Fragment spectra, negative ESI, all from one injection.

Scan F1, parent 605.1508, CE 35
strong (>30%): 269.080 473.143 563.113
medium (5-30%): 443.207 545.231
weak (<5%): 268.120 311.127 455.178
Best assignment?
Ion formula probably C28H29O15-. This scan alone may not settle the call. Retention 83.0 min.

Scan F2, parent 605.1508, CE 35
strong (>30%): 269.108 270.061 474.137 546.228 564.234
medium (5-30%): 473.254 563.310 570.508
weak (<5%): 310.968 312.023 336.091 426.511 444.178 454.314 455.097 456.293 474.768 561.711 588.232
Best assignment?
Ion formula probably C28H29O15-. This scan alone may not settle the call. Some main peaks are unassigned, so the spectrum may be mixed. Retention 83.0 min.

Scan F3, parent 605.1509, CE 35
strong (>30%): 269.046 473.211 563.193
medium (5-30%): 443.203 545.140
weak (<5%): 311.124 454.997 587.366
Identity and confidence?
Ion formula probably C28H29O15-. Some main peaks are unassigned, so the spectrum may be mixed. Retention 83.1 min.

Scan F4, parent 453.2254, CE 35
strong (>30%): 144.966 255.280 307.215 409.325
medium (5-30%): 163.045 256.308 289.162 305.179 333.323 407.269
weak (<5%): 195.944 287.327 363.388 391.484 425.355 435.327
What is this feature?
Ion formula probably C25H34NaO6-. This ion alone may not settle the call. Some main peaks are unassigned, so the spectrum may be mixed. Retention 83.1 min.

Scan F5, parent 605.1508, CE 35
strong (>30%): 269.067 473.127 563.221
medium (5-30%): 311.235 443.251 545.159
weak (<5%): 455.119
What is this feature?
Ion formula probably C28H29O15-. Retention 83.1 min.

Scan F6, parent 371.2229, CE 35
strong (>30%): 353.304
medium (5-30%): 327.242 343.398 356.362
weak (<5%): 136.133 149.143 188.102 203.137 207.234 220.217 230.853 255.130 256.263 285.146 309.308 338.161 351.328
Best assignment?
Ion formula probably C23H31O4-. This scan alone may not settle the call. Some main peaks are unassigned, so the spectrum may be mixed. Retention 83.2 min.

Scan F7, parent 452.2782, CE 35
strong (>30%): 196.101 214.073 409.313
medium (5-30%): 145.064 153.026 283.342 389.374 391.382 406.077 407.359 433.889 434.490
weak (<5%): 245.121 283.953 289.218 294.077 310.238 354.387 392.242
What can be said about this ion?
Ion formula probably C21H43NO7P-. This scan alone may not settle the call. Retention 83.2 min.

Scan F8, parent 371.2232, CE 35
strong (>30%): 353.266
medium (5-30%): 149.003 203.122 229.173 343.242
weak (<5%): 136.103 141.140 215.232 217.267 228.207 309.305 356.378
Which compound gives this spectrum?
Ion formula probably C23H31O4-. This scan alone may not settle the call. Some main peaks are unassigned, so the spectrum may be mixed. Retention 83.2 min.

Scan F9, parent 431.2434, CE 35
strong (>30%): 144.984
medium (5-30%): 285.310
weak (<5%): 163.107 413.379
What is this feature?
Ion formula probably C25H35O6-. This scan alone may not settle the call. Some main peaks are unassigned, so the spectrum may be mixed. Retention 83.3 min.

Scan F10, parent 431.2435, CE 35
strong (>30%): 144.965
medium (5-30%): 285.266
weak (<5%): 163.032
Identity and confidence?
Ion formula probably C25H35O6-. This scan alone may not settle the call. Some main peaks are unassigned, so the spectrum may be mixed. Retention 83.3 min.

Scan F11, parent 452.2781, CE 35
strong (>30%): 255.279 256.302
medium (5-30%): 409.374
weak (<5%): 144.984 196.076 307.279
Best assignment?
Ion formula probably C21H43NO7P-. This scan alone may not settle the call. Retention 83.3 min.

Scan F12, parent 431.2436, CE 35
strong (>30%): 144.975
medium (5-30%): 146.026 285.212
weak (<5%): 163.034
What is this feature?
Ion formula probably C25H35O6-. This scan alone may not settle the call. Some main peaks are unassigned, so the spectrum may be mixed. Retention 83.3 min.

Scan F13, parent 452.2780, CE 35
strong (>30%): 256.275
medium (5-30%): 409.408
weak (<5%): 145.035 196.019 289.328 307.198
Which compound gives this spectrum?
Ion formula probably C21H43NO7P-. This scan alone may not settle the call. Retention 83.3 min.

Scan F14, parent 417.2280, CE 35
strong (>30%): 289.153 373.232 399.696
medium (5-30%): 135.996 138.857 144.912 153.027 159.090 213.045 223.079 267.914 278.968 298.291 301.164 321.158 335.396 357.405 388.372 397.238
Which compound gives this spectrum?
Ion formula probably C24H33O6-. This ion alone may not settle the call. Some main peaks are unassigned, so the spectrum may be mixed. Retention 83.3 min.

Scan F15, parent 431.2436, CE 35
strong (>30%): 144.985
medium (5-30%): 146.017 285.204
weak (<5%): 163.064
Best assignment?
Ion formula probably C25H35O6-. This scan alone may not settle the call. Some main peaks are unassigned, so the spectrum may be mixed. Retention 83.4 min.

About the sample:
Listed for the study as a whole: Petroselinum crispum, blank sample
MS platform: LTQ-FT (Thermo Fisher Scientific)
Run details: cultivar: Paramount; organism: Petroselinum crispum; tissue: shoot
Project: LC-MS analysis of parsley
